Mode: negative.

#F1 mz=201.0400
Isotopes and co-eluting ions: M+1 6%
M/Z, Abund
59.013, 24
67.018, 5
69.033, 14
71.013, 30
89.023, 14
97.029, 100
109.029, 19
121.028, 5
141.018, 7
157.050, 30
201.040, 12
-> Ion formula probably C8H9O6-. tR 10.0 min.

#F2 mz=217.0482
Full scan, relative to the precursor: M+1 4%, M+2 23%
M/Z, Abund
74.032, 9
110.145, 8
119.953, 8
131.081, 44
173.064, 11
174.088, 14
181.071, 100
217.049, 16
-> [M+Cl]- of C6H14O6; a weak lead is Mannitol, OCC(O)C(O)C(O)C(O)CO or something close to it. Class: Organooxygen compounds. This scan alone may not settle the call. tR 10.4 min.
Ranked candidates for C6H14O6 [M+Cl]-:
Mannitol, OCC(O)C(O)C(O)C(O)CO: 51%
2-(hydroxymethyl)pentane-1,2,3,4,5-pentol, OCC(O)C(O)C(O)(CO)CO: 11%
other: 38%
Assigned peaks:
181.071: C6H13O6- (loss of HCl)
217.049: C6H14ClO6- (precursor)

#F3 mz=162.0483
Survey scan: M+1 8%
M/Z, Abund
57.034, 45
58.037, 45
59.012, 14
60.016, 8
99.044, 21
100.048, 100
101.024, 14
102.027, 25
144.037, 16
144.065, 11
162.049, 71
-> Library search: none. Formula: undetermined. Mass differences fit H2O to 144.037, C2H4O2 to 102.027. tR 11.4 min.

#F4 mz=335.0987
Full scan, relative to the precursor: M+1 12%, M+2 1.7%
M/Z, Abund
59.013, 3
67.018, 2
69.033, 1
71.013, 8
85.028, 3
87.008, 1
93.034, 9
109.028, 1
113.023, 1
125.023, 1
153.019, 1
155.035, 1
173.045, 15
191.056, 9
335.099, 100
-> C13H19O10-; most likely C13H20O10 as [M-H]-. No structure assigned. tR 8.9 min.
Ranked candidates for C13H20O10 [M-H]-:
CC(O)(CC(=O)O)CC(=O)OC1CC(O)(C(=O)O)CC(O)C1O: 10%
CC(O)(CC(=O)O)CC(=O)OC1C(O)CC(O)(C(=O)O)CC1O: 4%
other: 86%
Assigned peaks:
71.013: C3H3O2-
153.019: C7H5O4-
173.045: C7H9O5-
191.056: C7H11O6-
335.099: C13H19O10- (precursor)

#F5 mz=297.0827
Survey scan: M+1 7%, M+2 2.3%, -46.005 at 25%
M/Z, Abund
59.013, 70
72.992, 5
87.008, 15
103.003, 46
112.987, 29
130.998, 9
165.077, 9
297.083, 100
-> Ion formula probably C10H17O10-. This ion alone may not settle the call. tR 9.5 min.

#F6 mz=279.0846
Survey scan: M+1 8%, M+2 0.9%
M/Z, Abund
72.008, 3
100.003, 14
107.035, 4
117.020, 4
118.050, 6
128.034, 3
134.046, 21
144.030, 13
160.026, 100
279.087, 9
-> Tentatively 3-hydroxy-2-(7H-purin-6-ylcarbamoylamino)butanoic acid, CC(O)C(NC(=O)Nc1ncnc2nc[nH]c12)C(=O)O (C10H12N6O4, [M-H]-). Class: Carboxylic acids and derivatives. tR 7.5 min.
Ranked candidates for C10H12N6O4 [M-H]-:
3-hydroxy-2-(7H-purin-6-ylcarbamoylamino)butanoic acid, CC(O)C(NC(=O)Nc1ncnc2nc[nH]c12)C(=O)O: 52%
CC(O)C(NC(=O)Nc1ncnc2[nH]ncc12)C(=O)O: 5%
other: 43%
Assigned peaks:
144.030: C5H6NO4-
279.087: C10H11N6O4- (precursor)

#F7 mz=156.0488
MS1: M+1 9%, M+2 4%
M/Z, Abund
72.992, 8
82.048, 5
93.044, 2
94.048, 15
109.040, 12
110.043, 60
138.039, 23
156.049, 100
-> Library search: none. Formula: undetermined. Mass differences fit H2O to 138.039, CH2O2 to 110.043. tR 8.4 min.

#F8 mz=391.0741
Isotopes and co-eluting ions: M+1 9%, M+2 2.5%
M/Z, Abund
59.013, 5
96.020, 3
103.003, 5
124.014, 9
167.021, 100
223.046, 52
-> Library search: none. Tentative formulas, best first: C12H15N4O11- (91% of fragment height). tR 9.8 min.

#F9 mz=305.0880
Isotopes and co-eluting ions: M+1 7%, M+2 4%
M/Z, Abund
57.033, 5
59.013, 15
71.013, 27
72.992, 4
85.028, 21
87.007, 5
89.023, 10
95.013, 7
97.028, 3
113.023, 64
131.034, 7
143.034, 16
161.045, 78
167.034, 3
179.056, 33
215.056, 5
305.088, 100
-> The ion is C12H17O9-. tR 8.6 min.

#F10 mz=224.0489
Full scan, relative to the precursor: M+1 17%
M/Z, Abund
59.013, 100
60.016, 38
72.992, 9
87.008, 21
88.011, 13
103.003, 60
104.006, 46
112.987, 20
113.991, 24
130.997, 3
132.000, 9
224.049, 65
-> Ion formula probably C7H11O8-. The selected precursor is its M+1 isotope peak. tR 9.8 min.

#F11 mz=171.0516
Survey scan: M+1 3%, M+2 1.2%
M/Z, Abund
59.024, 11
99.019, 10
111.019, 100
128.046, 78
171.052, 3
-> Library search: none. Formula: undetermined. Mass differences fit HNCO to 128.046. Low-mass fragments fit 111.019 C4H3N2O2-. tR 8.0 min.

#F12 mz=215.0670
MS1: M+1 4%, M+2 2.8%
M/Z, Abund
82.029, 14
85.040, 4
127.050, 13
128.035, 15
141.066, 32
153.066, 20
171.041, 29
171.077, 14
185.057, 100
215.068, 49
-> [M-H]- of C8H12N2O5; probably O=C1CCC(C(=O)NC(CO)C(=O)O)N1 or a near isomer. Class: Carboxylic acids and derivatives. tR 8.3 min.
Ranked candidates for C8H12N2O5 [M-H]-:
O=C1CCC(C(=O)NC(CO)C(=O)O)N1: 71%
other: 29%
Assigned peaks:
128.035: C5H6NO3- (loss of C3H5NO2)
141.066: C6H9N2O2- (loss of C2H2O3)
153.066: C7H9N2O2- (loss of CH2O3)
171.041: C6H7N2O4- (loss of C2H4O)
171.077: C7H11N2O3- (loss of CO2)
185.057: C7H9N2O4- (loss of CH2O)
215.068: C8H11N2O5- (precursor)

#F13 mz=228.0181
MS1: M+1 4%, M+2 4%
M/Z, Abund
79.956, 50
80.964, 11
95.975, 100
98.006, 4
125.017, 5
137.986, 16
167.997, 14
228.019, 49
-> Reads as inorganic or metal-containing ion. tR 11.3 min.

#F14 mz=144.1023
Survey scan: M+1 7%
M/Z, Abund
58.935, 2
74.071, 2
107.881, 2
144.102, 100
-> Ion formula probably C7H14NO2-. tR 10.0 min.

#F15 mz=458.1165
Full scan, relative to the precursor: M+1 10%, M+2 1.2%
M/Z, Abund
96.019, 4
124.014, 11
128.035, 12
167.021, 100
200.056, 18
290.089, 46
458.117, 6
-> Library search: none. Formula: undetermined. tR 9.7 min.

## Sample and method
Organism: Homo sapiens
Mass spectrometer: Thermo Q Exactive HF hybrid Orbitrap
This injection: clinical group: peanut allergic; material: feces; time: infancy; allergic infant: Allergic infant; chromatography: HILIC; SeQuant ZIC-pHILIC (150 x 2.1 mm,5um)
Data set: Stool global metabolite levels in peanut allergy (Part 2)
